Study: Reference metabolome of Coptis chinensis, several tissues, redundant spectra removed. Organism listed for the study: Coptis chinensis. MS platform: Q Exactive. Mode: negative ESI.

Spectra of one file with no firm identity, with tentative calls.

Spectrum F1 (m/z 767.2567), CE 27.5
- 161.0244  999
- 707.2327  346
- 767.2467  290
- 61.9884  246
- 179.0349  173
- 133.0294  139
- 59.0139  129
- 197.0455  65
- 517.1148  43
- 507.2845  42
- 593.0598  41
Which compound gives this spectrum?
Peaks explained: 707.2327 C37H39O14-, 179.0349 C9H7O4-, 161.0244 C9H5O3-, 133.0294 C8H5O2-. Best ion formula, uncertain: C39H43O16-. Estimated probability 0.67.

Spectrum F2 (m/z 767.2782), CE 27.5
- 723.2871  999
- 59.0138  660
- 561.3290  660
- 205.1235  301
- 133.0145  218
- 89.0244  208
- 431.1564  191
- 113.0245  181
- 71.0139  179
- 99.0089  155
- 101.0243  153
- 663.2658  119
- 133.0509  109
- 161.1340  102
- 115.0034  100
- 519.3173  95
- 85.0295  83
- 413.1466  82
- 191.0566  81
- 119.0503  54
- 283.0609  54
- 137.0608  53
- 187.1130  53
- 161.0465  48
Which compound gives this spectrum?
Peaks explained: 723.2871 C35H47O16-, 205.1235 C13H17O2-, 133.0145 C4H5O5-, 59.0138 C2H3O2-. Best ion formula, uncertain: C36H47O18-. Estimated probability 0.89.

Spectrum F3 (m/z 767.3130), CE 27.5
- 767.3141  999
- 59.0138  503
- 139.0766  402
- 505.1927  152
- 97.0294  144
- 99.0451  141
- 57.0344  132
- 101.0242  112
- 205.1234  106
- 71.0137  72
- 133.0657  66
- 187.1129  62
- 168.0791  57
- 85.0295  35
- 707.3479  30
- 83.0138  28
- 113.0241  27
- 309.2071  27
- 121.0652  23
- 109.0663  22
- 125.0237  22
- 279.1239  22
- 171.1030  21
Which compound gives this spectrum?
Best ion formula, uncertain: C37H51O17-. Estimated probability 0.83.
